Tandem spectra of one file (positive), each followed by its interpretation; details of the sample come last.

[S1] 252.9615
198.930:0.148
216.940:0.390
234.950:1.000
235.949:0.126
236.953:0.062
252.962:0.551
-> Reads as inorganic or metal-containing ion. Elutes at 168 s.

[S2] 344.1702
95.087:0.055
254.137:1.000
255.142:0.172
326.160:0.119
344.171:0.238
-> Mass differences fit H2O to 326.160. Tentative formulas, best first: C16H26NO7+, score 0.81; C14H27NNaO7+, score 0.17. The first would be C16H25NO7 as [M+H]+. If C16H26NO7+: peaks explained: 326.160 C16H24NO6+, 254.137 C13H20NO4+, 95.087 C7H11+. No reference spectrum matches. Elutes at 175 s.

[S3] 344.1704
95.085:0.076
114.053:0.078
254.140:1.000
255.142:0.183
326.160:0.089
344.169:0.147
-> Tentative formulas, best first: C14H27NNaO7+, score 0.18. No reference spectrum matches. Elutes at 179 s.

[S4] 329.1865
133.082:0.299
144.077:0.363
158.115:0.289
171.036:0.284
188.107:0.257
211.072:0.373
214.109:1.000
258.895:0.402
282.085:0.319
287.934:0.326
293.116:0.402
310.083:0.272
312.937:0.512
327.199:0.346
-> Ion formula probably C19H25N2O3+. This scan alone may not settle the call. Some main peaks are unassigned, so the spectrum may be mixed. Elutes at 184 s.

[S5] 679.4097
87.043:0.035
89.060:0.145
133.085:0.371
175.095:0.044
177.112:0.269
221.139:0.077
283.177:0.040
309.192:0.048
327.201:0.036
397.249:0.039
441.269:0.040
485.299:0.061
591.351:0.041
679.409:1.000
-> Tentatively HO-PEG15-OH, OCCOCCOCCOCCOCCOCCOCCOCCOCCOCCOCCOCCOCCOCCOCCO (C30H62O16, [M+H]+). Class: Organooxygen compounds. Elutes at 185 s.
Peak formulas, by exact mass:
  m/z 679.409 C30H63O16+ (precursor)
  m/z 485.299 C22H45O11+
  m/z 441.269 C20H41O10+
  m/z 327.201 C14H31O8+
  m/z 309.192 C14H29O7+
  m/z 283.177 C12H27O7+
  m/z 221.139 C10H21O5+
  m/z 177.112 C8H17O4+
  m/z 175.095 C8H15O4+
  m/z 133.085 C6H13O3+
  m/z 89.060 C4H9O2+
  m/z 87.043 C4H7O2+
Ranked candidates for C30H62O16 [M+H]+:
  0.68 HO-PEG15-OH, OCCOCCOCCOCCOCCOCCOCCOCCOCCOCCOCCOCCOCCOCCOCCO
  0.32 something else

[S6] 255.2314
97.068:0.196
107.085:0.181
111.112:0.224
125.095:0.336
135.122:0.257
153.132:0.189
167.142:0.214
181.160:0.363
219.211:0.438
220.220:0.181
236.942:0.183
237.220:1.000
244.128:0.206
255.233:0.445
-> Ion C16H31O2+, likely [M+H]+ of C16H30O2; structure open. Elutes at 358 s.
Peak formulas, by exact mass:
  m/z 255.233 C16H31O2+ (precursor)
  m/z 237.220 C16H29O+
  m/z 219.211 C16H27+
  m/z 181.160 C12H21O+
  m/z 167.142 C11H19O+
  m/z 125.095 C8H13O+
  m/z 107.085 C8H11+

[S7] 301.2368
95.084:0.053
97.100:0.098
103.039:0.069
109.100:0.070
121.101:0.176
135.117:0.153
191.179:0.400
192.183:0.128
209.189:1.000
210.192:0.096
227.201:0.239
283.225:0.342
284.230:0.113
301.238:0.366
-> Ion C17H33O4+, likely [M+H]+ of C17H32O4; structure open. Class: Glycerolipids. Elutes at 365 s.
Peak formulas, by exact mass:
  m/z 301.238 C17H33O4+ (precursor)
  m/z 283.225 C17H31O3+
  m/z 227.201 C14H27O2+
  m/z 209.189 C14H25O+
  m/z 191.179 C14H23+
  m/z 135.117 C10H15+
  m/z 121.101 C9H13+
  m/z 109.100 C8H13+
  m/z 103.039 C4H7O3+
  m/z 97.100 C7H13+

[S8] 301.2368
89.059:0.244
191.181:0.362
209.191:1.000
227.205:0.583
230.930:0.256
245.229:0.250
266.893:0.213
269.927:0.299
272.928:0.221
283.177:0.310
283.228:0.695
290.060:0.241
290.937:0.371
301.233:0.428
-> Ion formula probably C17H33O4+. This scan alone may not settle the call. Some main peaks are unassigned, so the spectrum may be mixed. Elutes at 367 s.

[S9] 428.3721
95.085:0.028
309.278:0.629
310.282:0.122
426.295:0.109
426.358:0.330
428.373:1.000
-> Ion formula probably C25H50NO4+. This scan alone may not settle the call. Elutes at 376 s.
Peak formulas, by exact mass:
  m/z 428.373 C25H50NO4+ (precursor)
  m/z 309.278 C20H37O2+
  m/z 95.085 C7H11+

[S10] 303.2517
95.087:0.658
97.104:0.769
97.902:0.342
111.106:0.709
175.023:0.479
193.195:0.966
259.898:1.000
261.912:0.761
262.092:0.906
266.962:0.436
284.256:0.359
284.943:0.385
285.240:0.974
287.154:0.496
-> Ion formula probably C17H35O4+. Some main peaks are unassigned, so the spectrum may be mixed. Elutes at 382 s.

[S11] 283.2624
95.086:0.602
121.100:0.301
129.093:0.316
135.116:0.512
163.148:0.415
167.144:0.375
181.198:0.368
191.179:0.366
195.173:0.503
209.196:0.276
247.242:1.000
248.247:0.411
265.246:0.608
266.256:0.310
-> Composition C18H35O2+; not identified further. Some main peaks are unassigned, so the spectrum may be mixed. Elutes at 385 s.

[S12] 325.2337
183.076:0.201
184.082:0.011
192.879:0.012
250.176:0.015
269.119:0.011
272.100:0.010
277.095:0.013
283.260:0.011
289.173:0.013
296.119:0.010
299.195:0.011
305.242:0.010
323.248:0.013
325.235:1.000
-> Composition C17H34NaO4+; not identified further. This ion alone may not settle the call. Elutes at 386 s.

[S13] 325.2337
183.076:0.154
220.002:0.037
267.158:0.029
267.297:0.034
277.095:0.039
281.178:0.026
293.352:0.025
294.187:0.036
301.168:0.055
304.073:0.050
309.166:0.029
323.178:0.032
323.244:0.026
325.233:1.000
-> Composition C17H34NaO4+; not identified further. This ion alone may not settle the call. Elutes at 388 s.

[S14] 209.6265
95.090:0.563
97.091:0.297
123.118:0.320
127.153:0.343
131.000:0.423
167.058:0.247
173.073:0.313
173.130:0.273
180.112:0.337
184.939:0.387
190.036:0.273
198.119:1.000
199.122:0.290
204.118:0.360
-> Formula: undetermined. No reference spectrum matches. Elutes at 388 s.

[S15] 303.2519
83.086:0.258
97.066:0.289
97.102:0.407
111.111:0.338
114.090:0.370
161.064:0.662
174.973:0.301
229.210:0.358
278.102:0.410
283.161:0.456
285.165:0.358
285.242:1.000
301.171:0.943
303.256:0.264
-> A weak lead: MG 14:0, C17H34O4, [M+H]+. Some main peaks are unassigned, so the spectrum may be mixed. Elutes at 388 s.

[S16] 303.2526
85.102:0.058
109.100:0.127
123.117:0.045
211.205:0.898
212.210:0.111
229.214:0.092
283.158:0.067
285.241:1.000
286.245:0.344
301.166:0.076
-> Likely the lipid MG 14:0 (C17H34O4, [M+H]+). This scan alone may not settle the call. Elutes at 390 s.
Peak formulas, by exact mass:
  m/z 285.241 C17H33O3+
  m/z 229.214 C14H29O2+
  m/z 211.205 C14H27O+
  m/z 123.117 C9H15+
  m/z 109.100 C8H13+
  m/z 85.102 C6H13+

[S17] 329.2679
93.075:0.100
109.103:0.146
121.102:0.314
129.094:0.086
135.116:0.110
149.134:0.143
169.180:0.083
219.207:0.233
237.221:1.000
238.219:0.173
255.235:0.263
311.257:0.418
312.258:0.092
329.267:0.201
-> Ion C19H37O4+, likely [M+H]+ of C19H36O4; structure open. Elutes at 398 s.
Peak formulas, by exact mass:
  m/z 329.267 C19H37O4+ (precursor)
  m/z 311.257 C19H35O3+
  m/z 237.221 C16H29O+
  m/z 149.134 C11H17+
  m/z 135.116 C10H15+
  m/z 121.102 C9H13+
  m/z 109.103 C8H13+

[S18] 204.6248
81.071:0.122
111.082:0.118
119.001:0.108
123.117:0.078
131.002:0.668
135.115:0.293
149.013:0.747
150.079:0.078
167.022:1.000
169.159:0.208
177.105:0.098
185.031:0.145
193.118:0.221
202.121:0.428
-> Formula: undetermined. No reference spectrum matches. Elutes at 400 s.

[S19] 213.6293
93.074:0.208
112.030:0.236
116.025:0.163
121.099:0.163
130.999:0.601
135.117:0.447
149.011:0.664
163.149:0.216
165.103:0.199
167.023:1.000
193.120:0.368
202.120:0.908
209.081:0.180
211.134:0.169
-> Formula: undetermined. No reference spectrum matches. Elutes at 402 s.

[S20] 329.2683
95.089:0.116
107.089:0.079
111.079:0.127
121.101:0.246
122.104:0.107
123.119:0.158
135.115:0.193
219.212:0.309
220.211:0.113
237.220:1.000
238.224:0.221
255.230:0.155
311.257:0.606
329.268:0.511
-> Ion C19H37O4+, likely [M+H]+ of C19H36O4; structure open. This scan alone may not settle the call. Elutes at 403 s.
Peak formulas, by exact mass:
  m/z 329.268 C19H37O4+ (precursor)
  m/z 311.257 C19H35O3+
  m/z 255.230 C16H31O2+
  m/z 237.220 C16H29O+
  m/z 219.212 C16H27+
  m/z 121.101 C9H13+
  m/z 111.079 C7H11O+

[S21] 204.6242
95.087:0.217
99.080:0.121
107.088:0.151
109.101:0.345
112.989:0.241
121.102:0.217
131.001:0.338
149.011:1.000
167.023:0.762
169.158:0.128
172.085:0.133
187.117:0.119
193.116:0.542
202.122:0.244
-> Formula: undetermined. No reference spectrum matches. Elutes at 404 s.

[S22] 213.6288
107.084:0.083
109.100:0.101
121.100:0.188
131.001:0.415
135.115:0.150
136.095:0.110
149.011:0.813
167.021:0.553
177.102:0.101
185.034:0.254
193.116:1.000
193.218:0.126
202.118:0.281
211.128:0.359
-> Formula: undetermined. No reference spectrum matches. Elutes at 404 s.

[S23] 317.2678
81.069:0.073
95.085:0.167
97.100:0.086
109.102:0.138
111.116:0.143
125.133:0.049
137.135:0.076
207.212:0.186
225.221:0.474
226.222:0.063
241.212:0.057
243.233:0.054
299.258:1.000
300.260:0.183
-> Likely the lipid MG 15:0 (C18H36O4, [M+H]+). Elutes at 406 s.
Peak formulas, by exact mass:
  m/z 299.258 C18H35O3+
  m/z 243.233 C15H31O2+
  m/z 225.221 C15H29O+
  m/z 207.212 C15H27+
  m/z 125.133 C9H17+
  m/z 111.116 C8H15+
  m/z 109.102 C8H13+
  m/z 97.100 C7H13+
  m/z 95.085 C7H11+
  m/z 81.069 C6H9+

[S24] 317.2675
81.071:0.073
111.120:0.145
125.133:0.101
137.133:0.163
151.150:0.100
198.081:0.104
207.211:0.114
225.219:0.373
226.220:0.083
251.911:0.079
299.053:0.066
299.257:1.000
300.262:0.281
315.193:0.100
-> Ion C18H37O4+, likely [M+H]+ of C18H36O4; structure open. This scan alone may not settle the call. Elutes at 407 s.
Peak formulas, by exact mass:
  m/z 299.257 C18H35O3+
  m/z 225.219 C15H29O+
  m/z 207.211 C15H27+
  m/z 151.150 C11H19+
  m/z 137.133 C10H17+
  m/z 125.133 C9H17+
  m/z 81.071 C6H9+

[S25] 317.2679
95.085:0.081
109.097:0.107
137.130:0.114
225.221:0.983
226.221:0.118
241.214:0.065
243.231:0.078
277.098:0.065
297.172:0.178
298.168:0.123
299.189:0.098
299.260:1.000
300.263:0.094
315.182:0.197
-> A weak lead: MG 15:0, C18H36O4, [M+H]+. This scan alone may not settle the call. Elutes at 412 s.
Peak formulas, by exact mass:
  m/z 299.260 C18H35O3+
  m/z 243.231 C15H31O2+
  m/z 241.214 C15H29O2+
  m/z 225.221 C15H29O+
  m/z 95.085 C7H11+

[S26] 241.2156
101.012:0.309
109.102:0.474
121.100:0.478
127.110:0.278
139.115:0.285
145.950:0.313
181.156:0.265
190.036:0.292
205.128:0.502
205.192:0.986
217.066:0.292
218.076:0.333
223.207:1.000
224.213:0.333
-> Composition C15H29O2+; not identified further. Some main peaks are unassigned, so the spectrum may be mixed. Elutes at 413 s.

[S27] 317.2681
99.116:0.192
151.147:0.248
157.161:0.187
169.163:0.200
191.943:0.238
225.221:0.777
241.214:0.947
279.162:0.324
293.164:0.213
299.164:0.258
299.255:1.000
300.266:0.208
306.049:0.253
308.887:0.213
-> A weak lead: MG 15:0, C18H36O4, [M+H]+. Elutes at 413 s.
Peak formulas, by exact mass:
  m/z 299.255 C18H35O3+
  m/z 241.214 C15H29O2+
  m/z 225.221 C15H29O+
  m/z 151.147 C11H19+
  m/z 99.116 C7H15+

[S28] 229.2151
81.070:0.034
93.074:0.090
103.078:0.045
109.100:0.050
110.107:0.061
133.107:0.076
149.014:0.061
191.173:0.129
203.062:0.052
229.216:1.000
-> Composition C14H29O2+; not identified further. This scan alone may not settle the call. Elutes at 420 s.

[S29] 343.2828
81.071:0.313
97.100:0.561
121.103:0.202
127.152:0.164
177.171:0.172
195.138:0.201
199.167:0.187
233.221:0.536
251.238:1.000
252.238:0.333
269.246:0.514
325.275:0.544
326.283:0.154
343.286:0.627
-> Ion C20H39O4+, likely [M+H]+ of C20H38O4; structure open. Elutes at 421 s.
Peak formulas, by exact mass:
  m/z 343.286 C20H39O4+ (precursor)
  m/z 325.275 C20H37O3+
  m/z 269.246 C17H33O2+
  m/z 251.238 C17H31O+
  m/z 199.167 C12H23O2+
  m/z 121.103 C9H13+
  m/z 97.100 C7H13+
  m/z 81.071 C6H9+

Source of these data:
Organism: Homo sapiens
Instrument: maXis
Extract: ethanol-water 1:1
Material: facial skin swab
Clinical group: healthy
Method: C18 reverse phase, ESI positive, maXis
Project: Shiseido skin samples
